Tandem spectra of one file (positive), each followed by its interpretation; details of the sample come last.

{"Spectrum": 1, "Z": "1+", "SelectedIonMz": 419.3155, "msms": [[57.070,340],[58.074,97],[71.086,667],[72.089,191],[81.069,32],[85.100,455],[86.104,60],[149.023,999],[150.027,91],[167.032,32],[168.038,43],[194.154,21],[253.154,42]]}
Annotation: Candidate ion formulas, none certain: C26H43O4+ 0.83. If right, neutral C26H42O4, [M+H]+. Under C26H43O4+: peaks explained: 149.023 C8H5O3+, 85.100 C6H13+, 71.086 C5H11+, 57.070 C4H9+. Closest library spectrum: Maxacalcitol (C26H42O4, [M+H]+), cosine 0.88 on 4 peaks; too weak to name it. RT = 10.3 min

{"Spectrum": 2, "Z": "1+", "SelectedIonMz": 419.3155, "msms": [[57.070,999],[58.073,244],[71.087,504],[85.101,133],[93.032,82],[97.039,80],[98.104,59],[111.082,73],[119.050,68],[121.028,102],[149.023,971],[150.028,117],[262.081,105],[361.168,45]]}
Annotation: Ion C26H43O4+, likely [M+H]+ of C26H42O4; structure open. Likely class: Benzene and substituted derivatives. A better scan would help confirm this. RT = 10.3 min.
Peak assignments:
- m/z 149.023 C8H5O3+
- m/z 121.028 C7H5O2+
- m/z 119.050 C8H7O+
- m/z 85.101 C6H13+
- m/z 57.070 C4H9+
Candidates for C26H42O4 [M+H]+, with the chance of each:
- Diisononyl phthalate, CC(C)CCCCCCOC(=O)c1ccccc1C(=O)OCCCCCCC(C)C (0.29)
- Bis(3,5,5-trimethylhexyl) phthalate, CC(CCOC(=O)c1ccccc1C(=O)OCCC(C)CC(C)(C)C)CC(C)(C)C (0.04)
- Octyl decyl phthalate, CCCCCCCCCCOC(=O)c1ccccc1C(=O)OCCCCCCCC (0.03)
- other (0.64)

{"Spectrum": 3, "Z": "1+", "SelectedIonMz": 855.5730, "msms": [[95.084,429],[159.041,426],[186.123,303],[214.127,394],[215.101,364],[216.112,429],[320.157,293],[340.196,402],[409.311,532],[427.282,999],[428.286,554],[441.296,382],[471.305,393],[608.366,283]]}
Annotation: Tentative composition C50H81NO8P+. What was isolated is the M+1 isotope of that ion. RT = 10.3 min

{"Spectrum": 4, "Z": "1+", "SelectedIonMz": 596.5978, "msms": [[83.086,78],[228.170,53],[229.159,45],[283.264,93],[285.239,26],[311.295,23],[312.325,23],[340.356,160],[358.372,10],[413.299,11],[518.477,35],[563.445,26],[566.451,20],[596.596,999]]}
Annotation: Ion formula C38H78NO3+; adduct and structure open. RT = 10.3 min

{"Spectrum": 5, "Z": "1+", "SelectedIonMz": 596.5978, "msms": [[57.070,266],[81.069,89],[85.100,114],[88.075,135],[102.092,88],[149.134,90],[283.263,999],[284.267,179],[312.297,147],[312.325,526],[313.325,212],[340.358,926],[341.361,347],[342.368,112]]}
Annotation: Tentative composition C38H78NO3+. RT = 10.3 min.
Peak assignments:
- m/z 340.358 C22H46NO+
- m/z 312.325 C20H42NO+
- m/z 283.263 C18H35O2+
- m/z 102.092 C5H12NO+
- m/z 88.075 C4H10NO+
- m/z 85.100 C6H13+
- m/z 81.069 C6H9+
- m/z 57.070 C4H9+

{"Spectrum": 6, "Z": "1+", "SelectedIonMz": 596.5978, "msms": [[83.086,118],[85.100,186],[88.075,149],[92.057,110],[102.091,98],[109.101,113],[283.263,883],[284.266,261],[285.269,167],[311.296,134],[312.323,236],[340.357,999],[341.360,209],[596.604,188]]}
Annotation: Tentative composition C38H78NO3+. RT = 10.3 min.
Peak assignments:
- m/z 340.357 C22H46NO+
- m/z 283.263 C18H35O2+
- m/z 109.101 C8H13+
- m/z 102.091 C5H12NO+
- m/z 88.075 C4H10NO+
- m/z 85.100 C6H13+
- m/z 83.086 C6H11+

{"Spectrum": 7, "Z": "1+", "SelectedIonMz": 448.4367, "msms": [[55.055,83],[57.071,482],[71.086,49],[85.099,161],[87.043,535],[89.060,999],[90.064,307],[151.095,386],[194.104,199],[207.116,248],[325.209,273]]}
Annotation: Tentatively 2-[2-(2-icosoxyethoxy)ethoxy]ethanol, CCCCCCCCCCCCCCCCCCCCOCCOCCOCCO or a related isomer (C26H54O4, [M+NH4]+). RT = 10.4 min.
Peak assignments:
- m/z 87.043 C4H7O2+
- m/z 71.086 C5H11+
- m/z 57.071 C4H9+
- m/z 55.055 C4H7+
Candidates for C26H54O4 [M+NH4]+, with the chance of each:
- 2-[2-(2-icosoxyethoxy)ethoxy]ethanol, CCCCCCCCCCCCCCCCCCCCOCCOCCOCCO (0.60)
- 1-[2-[2-(2-decoxyethoxy)ethoxy]ethoxy]decane, CCCCCCCCCCOCCOCCOCCOCCCCCCCCCC (0.05)
- other (0.35)

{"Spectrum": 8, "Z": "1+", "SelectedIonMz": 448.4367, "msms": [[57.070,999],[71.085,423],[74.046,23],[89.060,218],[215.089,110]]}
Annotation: Ion C26H58NO4+, likely [M+NH4]+ of C26H54O4; structure open. Likely class: Organooxygen compounds. A better scan would help confirm this. RT = 10.4 min.
Peak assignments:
- m/z 71.085 C5H11+
- m/z 57.070 C4H9+
Candidates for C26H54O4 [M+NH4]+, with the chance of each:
- 2-[2-(2-icosoxyethoxy)ethoxy]ethanol, CCCCCCCCCCCCCCCCCCCCOCCOCCOCCO (0.28)
- 1-[2-[2-(2-decoxyethoxy)ethoxy]ethoxy]decane, CCCCCCCCCCOCCOCCOCCOCCCCCCCCCC (0.24)
- CC(C)CCCC(C)CCCC(C)CCCC(C)CCOCCOCCOCCO (0.04)
- CC(C)CCCC(C)CCOCCOCCOCCOCCC(C)CCCC(C)C (0.03)
- other (0.41)

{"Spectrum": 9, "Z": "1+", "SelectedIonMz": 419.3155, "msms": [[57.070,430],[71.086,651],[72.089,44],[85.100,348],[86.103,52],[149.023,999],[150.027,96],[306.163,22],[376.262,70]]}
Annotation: Candidate ion formulas, none certain: C26H43O4+ 0.83. If right, neutral C26H42O4, [M+H]+. Under C26H43O4+: peaks explained: 149.023 C8H5O3+, 85.100 C6H13+, 71.086 C5H11+, 57.070 C4H9+. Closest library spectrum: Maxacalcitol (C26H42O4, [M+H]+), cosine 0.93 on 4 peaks; too weak to name it. RT = 10.4 min

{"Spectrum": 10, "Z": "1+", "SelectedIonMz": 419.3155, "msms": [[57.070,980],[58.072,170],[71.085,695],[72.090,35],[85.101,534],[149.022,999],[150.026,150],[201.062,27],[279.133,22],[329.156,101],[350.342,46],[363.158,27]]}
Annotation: Candidate ion formulas, none certain: C26H43O4+ 0.85. If right, neutral C26H42O4, [M+H]+. Under C26H43O4+: fragments: 149.022 C8H5O3+, 85.101 C6H13+, 71.085 C5H11+, 57.070 C4H9+. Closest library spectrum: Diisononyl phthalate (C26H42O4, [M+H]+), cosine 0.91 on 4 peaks; too weak to name it. RT = 10.4 min

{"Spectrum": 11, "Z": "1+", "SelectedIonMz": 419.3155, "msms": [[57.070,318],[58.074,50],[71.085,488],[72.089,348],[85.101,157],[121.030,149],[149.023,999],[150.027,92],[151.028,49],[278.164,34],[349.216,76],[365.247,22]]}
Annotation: Low-mass fragments fit 85.101 C6H13+, 71.085 C5H11+, 57.070 C4H9+. RT = 10.4 min

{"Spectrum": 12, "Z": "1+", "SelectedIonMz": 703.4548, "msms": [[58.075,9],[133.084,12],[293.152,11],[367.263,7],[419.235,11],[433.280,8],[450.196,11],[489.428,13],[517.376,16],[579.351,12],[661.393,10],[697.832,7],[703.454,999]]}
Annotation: Tentative composition C42H64NaO7+. A better scan would help confirm this. RT = 10.4 min

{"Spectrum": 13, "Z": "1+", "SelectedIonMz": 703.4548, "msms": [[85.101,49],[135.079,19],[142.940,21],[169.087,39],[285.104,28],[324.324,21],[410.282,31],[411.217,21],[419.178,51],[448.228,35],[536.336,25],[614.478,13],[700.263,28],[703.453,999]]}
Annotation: Tentative composition C42H64NaO7+. A better scan would help confirm this. RT = 10.4 min

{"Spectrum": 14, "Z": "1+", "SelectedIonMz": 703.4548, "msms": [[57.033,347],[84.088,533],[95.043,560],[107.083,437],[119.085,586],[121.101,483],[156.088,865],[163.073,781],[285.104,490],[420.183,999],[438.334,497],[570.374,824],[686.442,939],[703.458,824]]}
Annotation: Low-mass fragments fit 121.101 C9H13+, 119.085 C9H11+, 57.033 C3H5O+. RT = 10.4 min

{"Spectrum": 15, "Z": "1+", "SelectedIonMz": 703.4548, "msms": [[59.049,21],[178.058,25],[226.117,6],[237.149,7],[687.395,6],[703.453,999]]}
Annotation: Tentative composition C42H64NaO7+. A better scan would help confirm this. RT = 10.4 min.
Peak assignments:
- m/z 703.453 C42H64NaO7+ precursor
- m/z 237.149 C14H21O3+
- m/z 59.049 C3H7O+
Candidates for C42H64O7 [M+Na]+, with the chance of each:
- CCCCCCCCCCCCCCCCCC(=O)OCC(O)C1OC(c2ccc(C)c(C)c2)OC2COC(c3ccc(C)c(C)c3)OC21 (0.31)
- other (0.69)

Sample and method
Species: Tunicata
Instrument: 6545 Q-TOF LC/MS
Preparation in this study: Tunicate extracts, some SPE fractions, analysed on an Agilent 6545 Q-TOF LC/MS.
Method: Agilent 6545 Q-TOF LC/MS
Material: tunicate
Dataset: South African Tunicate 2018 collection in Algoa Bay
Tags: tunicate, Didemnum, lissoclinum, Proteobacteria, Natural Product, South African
